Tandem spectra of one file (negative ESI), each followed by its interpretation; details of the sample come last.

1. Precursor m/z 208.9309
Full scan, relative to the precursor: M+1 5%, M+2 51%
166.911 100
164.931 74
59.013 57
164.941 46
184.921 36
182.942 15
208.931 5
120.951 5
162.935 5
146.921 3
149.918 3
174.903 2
Likely inorganic or metal-containing ion. Observed at 27.6 min.

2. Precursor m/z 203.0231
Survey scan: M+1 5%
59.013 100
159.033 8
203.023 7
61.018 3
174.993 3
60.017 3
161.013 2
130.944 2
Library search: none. Formula candidates: C6H8N2O4P-, score 0.35; C4H11O7S-, score 0.17. Small ions: 59.013 C2H3O2-. Observed at 30.4 min.

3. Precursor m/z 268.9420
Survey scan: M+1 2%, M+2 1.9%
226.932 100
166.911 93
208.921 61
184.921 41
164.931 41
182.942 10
Likely inorganic or metal-containing ion. Observed at 28.7 min.

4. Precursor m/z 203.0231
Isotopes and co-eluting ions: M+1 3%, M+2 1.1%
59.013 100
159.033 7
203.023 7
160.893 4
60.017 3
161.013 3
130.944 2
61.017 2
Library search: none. Formula candidates: C6H8N2O4P-, score 0.31; C4H11O7S-, score 0.15. Small ions: 59.013 C2H3O2-. Observed at 29.5 min.

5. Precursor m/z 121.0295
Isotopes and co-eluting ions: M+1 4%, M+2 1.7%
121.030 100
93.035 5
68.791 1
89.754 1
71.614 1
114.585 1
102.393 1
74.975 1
Ion formula C7H5O2-; adduct and structure open. This scan alone may not settle the call. Observed at 30.3 min.

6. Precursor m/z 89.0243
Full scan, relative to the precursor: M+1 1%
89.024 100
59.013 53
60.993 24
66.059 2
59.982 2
Likely formula C3H6O3 ([M-H]-, ion C3H5O3-). Observed at 27.8 min.
Ranked candidates for C3H6O3 [M-H]-: 2-methyloxirane-2,3-diol, CC1(O)OC1O, p=21%; oxetane-2,2-diol, OC1(O)CCO1, p=9%; Methoxyacetic acid, COCC(=O)O, p=8%; Glyceraldehyde, O=CC(O)CO, p=7%; something else, p=55%
Peak assignments: 59.013 = C2H3O2- (loss of CH2O); 60.993 = CHO3- (loss of C2H4); 89.024 = precursor

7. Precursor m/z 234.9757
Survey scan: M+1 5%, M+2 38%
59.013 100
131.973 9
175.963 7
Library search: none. Formula candidates: C6H4ClN2O6-, score 0.38. Small ions: 59.013 C2H3O2-. Observed at 30.1 min.

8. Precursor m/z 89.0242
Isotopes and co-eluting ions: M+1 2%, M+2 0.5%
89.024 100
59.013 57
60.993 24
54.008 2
Ion formula probably C3H5O3-. Observed at 30.2 min.
Peak assignments: 59.013 = C2H3O2- (loss of CH2O); 60.993 = CHO3- (loss of C2H4); 89.024 = precursor

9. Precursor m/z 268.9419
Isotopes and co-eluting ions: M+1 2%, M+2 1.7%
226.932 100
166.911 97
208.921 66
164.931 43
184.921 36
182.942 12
Likely inorganic or metal-containing ion. Observed at 28.1 min.

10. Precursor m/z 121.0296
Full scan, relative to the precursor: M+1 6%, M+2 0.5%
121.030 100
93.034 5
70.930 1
Likely formula C7H6O2 ([M-H]-, ion C7H5O2-). This scan alone may not settle the call. Observed at 27.6 min.
Ranked candidates for C7H6O2 [M-H]-: 3-Hydroxybenzaldehyde, O=Cc1cccc(O)c1, p=29%; 2-hydroxy-4-methylidenecyclohexa-2,5-dien-1-one, C=C1C=CC(=O)C(O)=C1, p=6%; 2-Hydroxybenzaldehyde, O=Cc1ccccc1O, p=4%; something else, p=61%
Peak assignments: 93.034 = C6H5O- (loss of CO); 121.030 = precursor

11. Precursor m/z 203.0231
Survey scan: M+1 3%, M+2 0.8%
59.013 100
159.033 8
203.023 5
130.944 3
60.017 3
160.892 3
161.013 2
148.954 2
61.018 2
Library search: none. Formula candidates: C6H8N2O4P-, score 0.31; C4H11O7S-, score 0.15. Small ions: 59.013 C2H3O2-. Observed at 29.0 min.

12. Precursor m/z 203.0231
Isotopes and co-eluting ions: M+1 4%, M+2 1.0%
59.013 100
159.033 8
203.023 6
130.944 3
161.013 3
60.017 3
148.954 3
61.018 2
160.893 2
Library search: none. Formula candidates: C6H8N2O4P-, score 0.31; C4H11O7S-, score 0.16. Small ions: 59.013 C2H3O2-. Observed at 28.0 min.

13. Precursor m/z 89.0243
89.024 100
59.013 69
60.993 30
Likely formula C3H6O3 ([M-H]-, ion C3H5O3-). Observed at 28.2 min.
Ranked candidates for C3H6O3 [M-H]-: 3-hydroxypropionic acid, O=C(O)CCO, p=49%; Dihydroxyacetone, O=C(CO)CO, p=14%; oxetane-2,2-diol, OC1(O)CCO1, p=3%; something else, p=34%
Peak assignments: 59.013 = C2H3O2- (loss of CH2O); 60.993 = CHO3- (loss of C2H4); 89.024 = precursor

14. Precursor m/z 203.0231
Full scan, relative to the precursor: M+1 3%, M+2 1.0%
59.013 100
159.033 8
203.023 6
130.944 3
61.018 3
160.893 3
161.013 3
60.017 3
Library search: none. Formula candidates: C6H8N2O4P-, score 0.35; C4H11O7S-, score 0.15. Small ions: 59.013 C2H3O2-. Observed at 28.5 min.

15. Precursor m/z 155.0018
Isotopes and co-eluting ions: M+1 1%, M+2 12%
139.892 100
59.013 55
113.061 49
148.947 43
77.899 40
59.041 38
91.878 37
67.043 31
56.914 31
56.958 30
Likely inorganic or metal-containing ion. Observed at 27.9 min.

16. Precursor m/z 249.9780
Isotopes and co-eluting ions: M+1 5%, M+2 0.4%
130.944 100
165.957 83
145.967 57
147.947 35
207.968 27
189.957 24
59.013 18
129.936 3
Likely inorganic or metal-containing ion. Observed at 29.0 min.

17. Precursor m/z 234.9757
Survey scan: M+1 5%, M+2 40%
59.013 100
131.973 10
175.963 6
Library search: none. Formula candidates: C6H4ClN2O6-, score 0.22. Small ions: 59.013 C2H3O2-. Observed at 28.5 min.

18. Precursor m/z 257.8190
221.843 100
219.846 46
Likely inorganic or metal-containing ion. Observed at 27.6 min.

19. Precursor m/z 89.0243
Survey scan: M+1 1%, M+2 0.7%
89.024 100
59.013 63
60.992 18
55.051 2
Likely formula C3H6O3 ([M-H]-, ion C3H5O3-). Observed at 29.7 min.
Ranked candidates for C3H6O3 [M-H]-: 3-hydroxypropionic acid, O=C(O)CCO, p=30%; oxetane-2,2-diol, OC1(O)CCO1, p=9%; Methoxyacetic acid, COCC(=O)O, p=8%; something else, p=53%
Peak assignments: 59.013 = C2H3O2- (loss of CH2O); 60.992 = CHO3- (loss of C2H4); 89.024 = precursor

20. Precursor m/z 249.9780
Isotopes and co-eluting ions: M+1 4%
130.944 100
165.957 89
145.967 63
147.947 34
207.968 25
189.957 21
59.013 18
Likely inorganic or metal-containing ion. Observed at 28.6 min.

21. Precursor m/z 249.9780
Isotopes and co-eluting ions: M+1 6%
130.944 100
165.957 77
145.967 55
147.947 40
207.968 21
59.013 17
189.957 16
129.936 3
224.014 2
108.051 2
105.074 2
Likely inorganic or metal-containing ion. Observed at 30.2 min.

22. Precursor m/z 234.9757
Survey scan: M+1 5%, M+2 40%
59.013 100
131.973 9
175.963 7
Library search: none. Formula candidates: C6H4ClN2O6-, score 0.36. Small ions: 59.013 C2H3O2-. Observed at 28.0 min.

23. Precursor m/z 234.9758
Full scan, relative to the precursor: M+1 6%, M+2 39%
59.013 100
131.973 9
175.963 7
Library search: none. Formula candidates: C6H4ClN2O6-, score 0.43. Small ions: 59.013 C2H3O2-. Observed at 29.1 min.

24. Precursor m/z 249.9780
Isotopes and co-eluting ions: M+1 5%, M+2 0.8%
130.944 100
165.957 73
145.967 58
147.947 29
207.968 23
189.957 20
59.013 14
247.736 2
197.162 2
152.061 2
Likely inorganic or metal-containing ion. Observed at 29.6 min.

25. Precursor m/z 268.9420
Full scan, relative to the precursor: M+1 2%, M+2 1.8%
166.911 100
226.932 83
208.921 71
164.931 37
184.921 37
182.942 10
Likely inorganic or metal-containing ion. Observed at 27.6 min.

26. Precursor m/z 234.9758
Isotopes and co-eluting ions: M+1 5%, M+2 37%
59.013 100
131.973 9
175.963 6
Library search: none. Formula candidates: C6H4ClN2O6-, score 0.43. Small ions: 59.013 C2H3O2-. Observed at 27.4 min.

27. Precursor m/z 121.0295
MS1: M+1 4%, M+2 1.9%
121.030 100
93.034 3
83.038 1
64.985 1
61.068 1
Likely formula C7H6O2 ([M-H]-, ion C7H5O2-). Observed at 27.8 min.

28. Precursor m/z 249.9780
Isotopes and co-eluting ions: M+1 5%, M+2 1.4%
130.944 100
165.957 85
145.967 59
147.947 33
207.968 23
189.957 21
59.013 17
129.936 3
Likely inorganic or metal-containing ion. Observed at 27.7 min.

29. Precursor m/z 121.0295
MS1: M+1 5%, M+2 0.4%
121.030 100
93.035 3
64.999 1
Likely formula C7H6O2 ([M-H]-, ion C7H5O2-). Observed at 30.0 min.
Ranked candidates for C7H6O2 [M-H]-: 3-Hydroxybenzaldehyde, O=Cc1cccc(O)c1, p=12%; 2-Hydroxybenzaldehyde, O=Cc1ccccc1O, p=5%; 2-hydroxy-4-methylidenecyclohexa-2,5-dien-1-one, C=C1C=CC(=O)C(O)=C1, p=5%; something else, p=78%
Peak assignments: 93.035 = C6H5O- (loss of CO); 121.030 = precursor

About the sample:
Organism or sample type: Mus musculus
MS platform: Thermo Exactive Plus Orbitrap
Preparation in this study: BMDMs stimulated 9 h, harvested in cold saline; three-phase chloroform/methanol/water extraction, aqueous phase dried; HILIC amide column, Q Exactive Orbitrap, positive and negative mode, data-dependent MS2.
Genotype: wild type
Method: HILIC, negative mode
Material: bone marrow-derived macrophages
Time: 9 h
Treatment: cystine starvation plus LPS
Study: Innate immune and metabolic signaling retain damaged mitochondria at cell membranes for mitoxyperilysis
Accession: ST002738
